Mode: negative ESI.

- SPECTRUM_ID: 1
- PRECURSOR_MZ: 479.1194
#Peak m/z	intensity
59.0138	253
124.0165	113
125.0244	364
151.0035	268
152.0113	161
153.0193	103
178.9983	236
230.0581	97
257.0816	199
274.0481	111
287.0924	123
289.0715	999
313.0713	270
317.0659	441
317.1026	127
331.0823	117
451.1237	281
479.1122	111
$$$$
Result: C22H23O12-; most likely C22H24O12 as [M-H]-. No structure assigned. CE 27.5.

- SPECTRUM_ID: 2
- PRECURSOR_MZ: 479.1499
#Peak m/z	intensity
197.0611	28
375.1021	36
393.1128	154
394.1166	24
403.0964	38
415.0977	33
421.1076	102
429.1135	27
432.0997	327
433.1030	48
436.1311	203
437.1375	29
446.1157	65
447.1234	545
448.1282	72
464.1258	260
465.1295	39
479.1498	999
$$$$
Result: Best ion formula, uncertain: C30H23O6-. CE 27.5.

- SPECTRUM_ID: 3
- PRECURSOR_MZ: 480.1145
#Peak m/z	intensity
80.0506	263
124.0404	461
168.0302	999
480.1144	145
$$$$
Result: Best ion formula, uncertain: C21H22NO12-. CE 27.5.
Fragment ions: 480.1144 precursor; 168.0302 C7H6NO4-; 124.0404 C6H6NO2-; 80.0506 C5H6N-

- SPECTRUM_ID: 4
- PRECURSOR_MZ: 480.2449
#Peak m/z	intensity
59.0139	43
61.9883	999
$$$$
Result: Candidate ion formulas, none certain: C21H38NO11- (score 0.87, explains 64%). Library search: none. CE 27.5.

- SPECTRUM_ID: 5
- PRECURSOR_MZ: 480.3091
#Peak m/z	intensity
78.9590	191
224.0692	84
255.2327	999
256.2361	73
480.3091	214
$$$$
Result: Ion formula C23H47NO7P-; adduct and structure open. CE 27.5.

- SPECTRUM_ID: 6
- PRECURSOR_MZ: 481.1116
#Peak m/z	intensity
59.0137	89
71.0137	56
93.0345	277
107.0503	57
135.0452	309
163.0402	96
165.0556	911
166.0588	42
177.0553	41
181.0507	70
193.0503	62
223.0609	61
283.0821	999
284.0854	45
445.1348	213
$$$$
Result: Best ion formula, uncertain: C19H26ClO12-. CE 27.5.
Possible structures for C19H26O12 [M+Cl]- (probability): Daphylloside, COC(=O)C1=COC(OC2OC(CO)C(O)C(O)C2O)C2C(COC(C)=O)=CC(O)C12 (10%); none of these (90%)
Fragment ions: 223.0609 C11H11O5-; 193.0503 C10H9O4-; 181.0507 C9H9O4-; 177.0553 C10H9O3-; 165.0556 C9H9O3-; 163.0402 C9H7O3-; 135.0452 C8H7O2-; 107.0503 C7H7O-; 93.0345 C6H5O-; 71.0137 C3H3O2-; 59.0137 C2H3O2-

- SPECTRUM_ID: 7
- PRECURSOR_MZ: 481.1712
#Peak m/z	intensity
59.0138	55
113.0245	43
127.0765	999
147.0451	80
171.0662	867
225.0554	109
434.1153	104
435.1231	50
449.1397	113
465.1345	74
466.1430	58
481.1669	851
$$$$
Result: Small ions: 127.0765 C7H11O2-, 59.0138 C2H3O2-. No confident formula. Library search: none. CE 27.5.

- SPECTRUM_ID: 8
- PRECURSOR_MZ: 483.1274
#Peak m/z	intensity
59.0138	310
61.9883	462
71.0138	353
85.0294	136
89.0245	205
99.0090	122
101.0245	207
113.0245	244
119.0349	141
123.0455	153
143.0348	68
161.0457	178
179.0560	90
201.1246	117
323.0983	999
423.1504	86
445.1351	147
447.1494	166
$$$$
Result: Best ion formula, uncertain: C19H28ClO12-. CE 27.5.
Fragment ions: 179.0560 C6H11O6-; 161.0457 C6H9O5-; 143.0348 C6H7O4-; 123.0455 C7H7O2-; 119.0349 C4H7O4-; 113.0245 C5H5O3-; 101.0245 C4H5O3-; 99.0090 C4H3O3-; 89.0245 C3H5O3-; 85.0294 C4H5O2-; 71.0138 C3H3O2-; 59.0138 C2H3O2-

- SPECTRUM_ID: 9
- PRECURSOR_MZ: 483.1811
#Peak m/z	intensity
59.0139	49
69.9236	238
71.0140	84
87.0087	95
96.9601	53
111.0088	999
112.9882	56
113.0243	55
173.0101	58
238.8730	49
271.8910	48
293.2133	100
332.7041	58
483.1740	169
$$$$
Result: Candidate ion formulas, none certain: C30H27O6- (score 0.56, explains 60%); C22H31N2O8S- (score 0.43, explains 72%). If right, neutral C30H28O6, [M-H]-. If C30H27O6-: assigned ions: 173.0101 C6H5O6-, 113.0243 C5H5O3-, 112.9882 C4HO4-, 111.0088 C5H3O3-, 87.0087 C3H3O3-, 71.0140 C3H3O2-, 59.0139 C2H3O2-. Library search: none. CE 27.5.

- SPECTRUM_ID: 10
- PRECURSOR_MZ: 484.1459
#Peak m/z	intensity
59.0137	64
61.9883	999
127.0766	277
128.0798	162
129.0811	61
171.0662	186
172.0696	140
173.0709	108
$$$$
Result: Small ions: 127.0766 C7H11O2-, 59.0137 C2H3O2-. No confident formula. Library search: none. CE 27.5.

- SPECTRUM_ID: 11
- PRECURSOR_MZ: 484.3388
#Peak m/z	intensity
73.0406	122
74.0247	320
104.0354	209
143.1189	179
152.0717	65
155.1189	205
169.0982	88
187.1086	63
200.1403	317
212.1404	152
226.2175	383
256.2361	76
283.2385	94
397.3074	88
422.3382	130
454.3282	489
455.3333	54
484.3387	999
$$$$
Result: C25H46N3O6-; most likely C25H47N3O6 as [M-H]-. No structure assigned. Class: Polypeptides. CE 27.5.
Fragment ions: 484.3387 precursor; 397.3074 C22H41N2O4- loss of C3H5NO2; 226.2175 C14H28NO-; 212.1404 C10H18N3O2-; 200.1403 C9H18N3O2-; 187.1086 C8H15N2O3-; 169.0982 C8H13N2O2-; 155.1189 C8H15N2O-; 152.0717 C8H10NO2-; 143.1189 C7H15N2O-; 104.0354 C3H6NO3-; 74.0247 C2H4NO2-; 73.0406 C2H5N2O-

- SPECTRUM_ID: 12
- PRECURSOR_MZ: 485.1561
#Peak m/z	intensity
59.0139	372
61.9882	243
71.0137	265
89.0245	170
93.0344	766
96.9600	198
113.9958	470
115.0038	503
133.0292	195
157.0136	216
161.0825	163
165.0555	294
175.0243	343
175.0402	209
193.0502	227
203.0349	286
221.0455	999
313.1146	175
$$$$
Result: Small ions: 161.0825 C7H13O4-, 115.0038 C4H3O4-, 93.0344 C6H5O-, 89.0245 C3H5O3-, 71.0137 C3H3O2-, 59.0139 C2H3O2-. Often a marker: 93.0344 (phenolate), 89.0245 (lactate); isomers are possible. No confident formula. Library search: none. CE 27.5.

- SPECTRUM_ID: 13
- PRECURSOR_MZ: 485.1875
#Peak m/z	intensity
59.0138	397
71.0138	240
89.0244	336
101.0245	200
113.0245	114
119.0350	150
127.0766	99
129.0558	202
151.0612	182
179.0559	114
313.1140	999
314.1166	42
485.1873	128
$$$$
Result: C19H33O14-; most likely C19H34O14 as [M-H]-. No structure assigned. CE 27.5.
Fragment ions: 485.1873 precursor; 179.0559 C6H11O6-; 151.0612 C5H11O5-; 129.0558 C6H9O3-; 127.0766 C7H11O2-; 119.0350 C4H7O4-; 113.0245 C5H5O3-; 101.0245 C4H5O3-; 89.0244 C3H5O3-; 71.0138 C3H3O2-; 59.0138 C2H3O2-

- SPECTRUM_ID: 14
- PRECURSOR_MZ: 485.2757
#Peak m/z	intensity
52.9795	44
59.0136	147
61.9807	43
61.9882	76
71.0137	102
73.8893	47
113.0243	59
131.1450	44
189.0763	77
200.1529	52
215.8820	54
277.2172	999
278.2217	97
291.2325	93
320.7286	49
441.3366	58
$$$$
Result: C25H41O9-; most likely C24H40O7 as [M+HCOO]-. No structure assigned. CE 27.5.

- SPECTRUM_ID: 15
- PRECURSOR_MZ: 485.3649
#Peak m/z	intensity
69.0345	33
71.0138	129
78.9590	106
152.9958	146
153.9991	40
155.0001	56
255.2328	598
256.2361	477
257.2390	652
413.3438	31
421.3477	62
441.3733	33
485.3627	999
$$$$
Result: Small ions: 71.0138 C3H3O2-, 69.0345 C4H5O-. No confident formula. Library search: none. CE 27.5.

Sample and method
Study organism: Bletilla striata
Acquired on: Q Exactive
Study: Reference metabolome of Bletilla striata, several tissues, redundant spectra removed
